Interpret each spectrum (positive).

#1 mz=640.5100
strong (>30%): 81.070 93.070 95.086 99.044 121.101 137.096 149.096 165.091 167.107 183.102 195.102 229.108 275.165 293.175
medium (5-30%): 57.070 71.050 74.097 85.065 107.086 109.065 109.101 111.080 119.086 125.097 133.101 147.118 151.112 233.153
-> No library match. No confident formula. Low-mass fragments fit 151.112 C10H15O+, 149.096 C10H13O+, 147.118 C11H15+, 137.096 C9H13O+, 119.086 C9H11+, 111.080 C7H11O+, 109.101 C8H13+, 109.065 C7H9O+, 107.086 C8H11+, 99.044 C5H7O2+, 95.086 C7H11+, 93.070 C7H9+, 85.065 C5H9O+, 81.070 C6H9+, 74.097 C4H12N+, 71.050 C4H7O+, 57.070 C4H9+. Retention 6.9 min.

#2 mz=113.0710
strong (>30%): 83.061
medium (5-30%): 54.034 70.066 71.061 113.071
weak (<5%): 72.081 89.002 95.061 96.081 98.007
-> C5H9N2O+; most likely C5H8N2O as [M+H]+. No structure assigned. Retention 7.0 min.
Peaks: 113.071 = C5H9N2O+ (precursor); 95.061 = C5H7N2+ (loss of H2O); 83.061 = C4H7N2+ (loss of CH2O); 71.061 = C3H7N2+ (loss of C2H2O); 70.066 = C4H8N+ (loss of HNCO); 54.034 = C3H4N+ (loss of C2H5NO)

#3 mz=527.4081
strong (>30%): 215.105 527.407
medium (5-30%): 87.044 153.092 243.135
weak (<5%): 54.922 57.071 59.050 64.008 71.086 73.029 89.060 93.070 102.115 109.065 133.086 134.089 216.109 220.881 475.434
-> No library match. No confident formula. Low-mass fragments fit 153.092 C9H13O2+, 109.065 C7H9O+, 93.070 C7H9+, 89.060 C4H9O2+, 87.044 C4H7O2+, 73.029 C3H5O2+, 71.086 C5H11+. Retention 7.0 min.

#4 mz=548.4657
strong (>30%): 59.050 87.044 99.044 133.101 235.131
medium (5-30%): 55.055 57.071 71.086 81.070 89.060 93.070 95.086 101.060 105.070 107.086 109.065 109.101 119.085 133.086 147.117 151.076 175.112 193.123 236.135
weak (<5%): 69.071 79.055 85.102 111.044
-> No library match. No confident formula. Low-mass fragments fit 151.076 C9H11O2+, 147.117 C11H15+, 119.085 C9H11+, 109.101 C8H13+, 109.065 C7H9O+, 107.086 C8H11+, 105.070 C8H9+, 101.060 C5H9O2+, 95.086 C7H11+, 93.070 C7H9+, 89.060 C4H9O2+, 87.044 C4H7O2+, 81.070 C6H9+, 71.086 C5H11+, 59.050 C3H7O+, 57.071 C4H9+, 55.055 C4H7+. Retention 6.9 min.

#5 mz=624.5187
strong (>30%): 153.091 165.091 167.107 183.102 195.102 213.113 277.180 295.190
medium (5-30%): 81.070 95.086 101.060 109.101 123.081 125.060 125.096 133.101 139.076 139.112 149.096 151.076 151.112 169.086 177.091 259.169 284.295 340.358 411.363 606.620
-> Tentative composition C37H70NO6+. Retention 7.0 min.
Peaks: 340.358 = C22H46NO+; 295.190 = C17H27O4+; 284.295 = C18H38NO+; 277.180 = C17H25O3+; 259.169 = C17H23O2+; 213.113 = C11H17O4+; 195.102 = C11H15O3+; 183.102 = C10H15O3+; 177.091 = C11H13O2+; 169.086 = C9H13O3+; 167.107 = C10H15O2+; 165.091 = C10H13O2+; 153.091 = C9H13O2+; 151.112 = C10H15O+; 151.076 = C9H11O2+; 149.096 = C10H13O+; 139.112 = C9H15O+; 139.076 = C8H11O2+; 125.060 = C7H9O2+; 109.101 = C8H13+; 101.060 = C5H9O2+; 95.086 = C7H11+; 81.070 = C6H9+

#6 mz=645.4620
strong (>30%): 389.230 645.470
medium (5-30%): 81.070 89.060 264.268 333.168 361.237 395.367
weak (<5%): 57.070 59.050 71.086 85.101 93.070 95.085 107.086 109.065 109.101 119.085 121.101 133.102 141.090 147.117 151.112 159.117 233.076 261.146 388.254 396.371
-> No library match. No confident formula. Low-mass fragments fit 159.117 C12H15+, 147.117 C11H15+, 119.085 C9H11+, 109.101 C8H13+, 109.065 C7H9O+, 107.086 C8H11+, 95.085 C7H11+, 93.070 C7H9+, 89.060 C4H9O2+, 85.101 C6H13+, 81.070 C6H9+, 71.086 C5H11+, 59.050 C3H7O+, 57.070 C4H9+. Retention 6.9 min.

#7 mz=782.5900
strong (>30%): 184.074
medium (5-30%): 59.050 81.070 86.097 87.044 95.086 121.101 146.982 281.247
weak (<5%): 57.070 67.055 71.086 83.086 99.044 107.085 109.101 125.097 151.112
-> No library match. No confident formula. Low-mass fragments fit 95.086 C7H11+, 87.044 C4H7O2+, 86.097 C5H12N+, 81.070 C6H9+, 59.050 C3H7O+. Retention 7.0 min.

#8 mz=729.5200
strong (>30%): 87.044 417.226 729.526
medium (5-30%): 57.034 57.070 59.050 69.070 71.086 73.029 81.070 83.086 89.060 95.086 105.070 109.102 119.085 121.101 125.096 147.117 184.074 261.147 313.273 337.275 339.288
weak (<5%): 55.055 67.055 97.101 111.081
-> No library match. No confident formula. Low-mass fragments fit 147.117 C11H15+, 119.085 C9H11+, 109.102 C8H13+, 105.070 C8H9+, 95.086 C7H11+, 89.060 C4H9O2+, 87.044 C4H7O2+, 83.086 C6H11+, 81.070 C6H9+, 73.029 C3H5O2+, 71.086 C5H11+, 69.070 C5H9+, 59.050 C3H7O+, 57.070 C4H9+, 57.034 C3H5O+. Retention 7.0 min.

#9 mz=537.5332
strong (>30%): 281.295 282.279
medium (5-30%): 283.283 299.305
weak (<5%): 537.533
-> [M+H]+ of C34H68N2O2; a weak lead is N-[2-(hexadecanoylamino)ethyl]hexadecanamide, CCCCCCCCCCCCCCCC(=O)NCCNC(=O)CCCCCCCCCCCCCCC or something close to it. Retention 6.9 min.
Chance of each structure for C34H68N2O2 [M+H]+: N-[2-(hexadecanoylamino)ethyl]hexadecanamide, CCCCCCCCCCCCCCCC(=O)NCCNC(=O)CCCCCCCCCCCCCCC: 68%; not listed: 32%
Peaks: 537.533 = C34H69N2O2+ (precursor); 299.305 = C18H39N2O+; 282.279 = C18H36NO+; 281.295 = C18H37N2+

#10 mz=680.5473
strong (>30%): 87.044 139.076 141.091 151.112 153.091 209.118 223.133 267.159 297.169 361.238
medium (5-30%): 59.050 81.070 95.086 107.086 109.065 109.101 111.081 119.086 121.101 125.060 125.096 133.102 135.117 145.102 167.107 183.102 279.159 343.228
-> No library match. Candidate ion formulas, none certain: C40H74NO7+ (score 0.64, explains 100%). The first would be C40H73NO7 as [M+H]+. Under C40H74NO7+: assigned ions: 361.238 C22H33O4+, 343.228 C22H31O3+, 297.169 C16H25O5+, 279.159 C16H23O4+, 267.159 C15H23O4+, 223.133 C13H19O3+, 209.118 C12H17O3+, 183.102 C10H15O3+, 167.107 C10H15O2+, 153.091 C9H13O2+, 151.112 C10H15O+, 145.102 C11H13+, 141.091 C8H13O2+, 139.076 C8H11O2+, 135.117 C10H15+, 125.060 C7H9O2+, 119.086 C9H11+, 111.081 C7H11O+, 109.101 C8H13+, 109.065 C7H9O+, 107.086 C8H11+, 95.086 C7H11+, 87.044 C4H7O2+, 81.070 C6H9+, 59.050 C3H7O+. Retention 6.9 min.

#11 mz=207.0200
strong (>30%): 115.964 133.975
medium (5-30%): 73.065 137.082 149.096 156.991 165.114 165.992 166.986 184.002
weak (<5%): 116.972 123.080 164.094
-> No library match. No confident formula. Retention 7.0 min.

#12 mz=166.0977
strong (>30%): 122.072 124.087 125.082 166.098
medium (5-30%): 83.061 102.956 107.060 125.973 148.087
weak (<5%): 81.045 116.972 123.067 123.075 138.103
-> C8H12N3O+; most likely C8H11N3O as [M+H]+. No structure assigned. Retention 6.9 min.
Chance of each structure for C8H11N3O [M+H]+: N-[(2-methylpyrimidin-4-yl)methyl]acetamide, CC(=O)NCc1ccnc(C)n1: 5%; CC(=O)Cc1cnc(C)nc1N (in silico): 5%; Cc1ncc(CCC=O)c(N)n1 (in silico): 3%; not listed: 87%
Peaks: 166.098 = C8H12N3O+ (precursor); 148.087 = C8H10N3+ (loss of H2O); 124.087 = C6H10N3+ (loss of C2H2O); 122.072 = C6H8N3+ (loss of C2H4O); 107.060 = C6H7N2+ (loss of C2H5NO); 83.061 = C4H7N2+ (loss of C4H5NO); 81.045 = C4H5N2+ (loss of C4H7NO)

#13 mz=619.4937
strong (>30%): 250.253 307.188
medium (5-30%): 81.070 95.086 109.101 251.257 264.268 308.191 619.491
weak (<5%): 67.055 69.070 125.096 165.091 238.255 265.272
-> Tentative composition C36H68NaO6+. Retention 7.0 min.
Peaks: 619.491 = C36H68NaO6+ (precursor); 307.188 = C16H28NaO4+; 109.101 = C8H13+; 95.086 = C7H11+; 81.070 = C6H9+

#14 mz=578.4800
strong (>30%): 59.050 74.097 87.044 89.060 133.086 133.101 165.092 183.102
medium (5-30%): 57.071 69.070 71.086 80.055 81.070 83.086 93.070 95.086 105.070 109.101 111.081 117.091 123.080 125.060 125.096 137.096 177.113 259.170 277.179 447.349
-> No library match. No confident formula. Low-mass fragments fit 137.096 C9H13O+, 125.060 C7H9O2+, 111.081 C7H11O+, 109.101 C8H13+, 105.070 C8H9+, 95.086 C7H11+, 93.070 C7H9+, 89.060 C4H9O2+, 87.044 C4H7O2+, 83.086 C6H11+, 81.070 C6H9+, 74.097 C4H12N+, 71.086 C5H11+, 69.070 C5H9+, 59.050 C3H7O+, 57.071 C4H9+. Retention 7.0 min.

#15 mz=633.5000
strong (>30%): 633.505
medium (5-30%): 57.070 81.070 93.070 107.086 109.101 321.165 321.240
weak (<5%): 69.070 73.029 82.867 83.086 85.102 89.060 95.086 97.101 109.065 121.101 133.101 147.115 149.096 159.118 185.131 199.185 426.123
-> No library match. No confident formula. Low-mass fragments fit 159.118 C12H15+, 149.096 C10H13O+, 109.101 C8H13+, 109.065 C7H9O+, 107.086 C8H11+, 97.101 C7H13+, 95.086 C7H11+, 93.070 C7H9+, 89.060 C4H9O2+, 85.102 C6H13+, 83.086 C6H11+, 81.070 C6H9+, 73.029 C3H5O2+, 69.070 C5H9+, 57.070 C4H9+. Retention 7.0 min.

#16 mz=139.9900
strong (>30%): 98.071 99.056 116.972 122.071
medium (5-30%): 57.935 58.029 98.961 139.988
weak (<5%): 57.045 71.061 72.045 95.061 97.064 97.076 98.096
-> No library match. No confident formula. Retention 7.0 min.

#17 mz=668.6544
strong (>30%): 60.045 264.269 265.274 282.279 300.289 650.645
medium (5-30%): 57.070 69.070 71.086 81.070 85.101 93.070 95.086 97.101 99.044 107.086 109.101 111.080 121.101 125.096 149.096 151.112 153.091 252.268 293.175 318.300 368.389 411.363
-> A weak lead: Cer 42:0;O3, C42H85NO4, [M+H]+. Retention 6.9 min.
Peaks: 650.645 = C42H84NO3+ (loss of H2O); 368.389 = C24H50NO+; 318.300 = C18H40NO3+; 300.289 = C18H38NO2+; 282.279 = C18H36NO+; 264.269 = C18H34N+; 252.268 = C17H34N+; 153.091 = C9H13O2+; 151.112 = C10H15O+; 149.096 = C10H13O+; 111.080 = C7H11O+; 109.101 = C8H13+; 107.086 = C8H11+; 99.044 = C5H7O2+; 97.101 = C7H13+; 95.086 = C7H11+; 93.070 = C7H9+; 85.101 = C6H13+; 81.070 = C6H9+; 71.086 = C5H11+; 69.070 = C5H9+; 60.045 = C2H6NO+; 57.070 = C4H9+

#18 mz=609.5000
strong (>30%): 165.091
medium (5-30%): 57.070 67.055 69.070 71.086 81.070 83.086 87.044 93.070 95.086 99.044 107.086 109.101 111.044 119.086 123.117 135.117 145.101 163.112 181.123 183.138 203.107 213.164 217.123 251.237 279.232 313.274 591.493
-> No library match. Candidate ion formulas, none certain: C39H65N2O3+ (score 0.24, explains 95%); C37H70O4P+ (score 0.19, explains 100%). Low-mass fragments fit 163.112 C11H15O+, 145.101 C11H13+, 135.117 C10H15+, 123.117 C9H15+, 119.086 C9H11+, 111.044 C6H7O2+, 109.101 C8H13+, 107.086 C8H11+, 99.044 C5H7O2+, 95.086 C7H11+, 93.070 C7H9+, 87.044 C4H7O2+, 83.086 C6H11+, 81.070 C6H9+, 71.086 C5H11+, 69.070 C5H9+, 67.055 C5H7+, 57.070 C4H9+. Retention 7.0 min.

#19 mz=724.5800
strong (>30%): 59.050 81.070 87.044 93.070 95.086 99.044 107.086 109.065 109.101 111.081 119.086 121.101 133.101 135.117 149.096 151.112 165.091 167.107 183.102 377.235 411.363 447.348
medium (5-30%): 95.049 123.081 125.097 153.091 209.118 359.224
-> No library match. No confident formula. Low-mass fragments fit 149.096 C10H13O+, 135.117 C10H15+, 119.086 C9H11+, 111.081 C7H11O+, 109.101 C8H13+, 109.065 C7H9O+, 107.086 C8H11+, 99.044 C5H7O2+, 95.086 C7H11+, 95.049 C6H7O+, 93.070 C7H9+, 87.044 C4H7O2+, 81.070 C6H9+, 59.050 C3H7O+. Retention 6.9 min.

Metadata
Sample origin: Homo sapiens
MS platform: Q Exactive
Method: C18 positive ESI, Q Exactive
Clinical group: healthy
Material: nasal cavity
Extract: ethanol-water (9:1)
Project: Amerindians UrbanizationGradient
Accession: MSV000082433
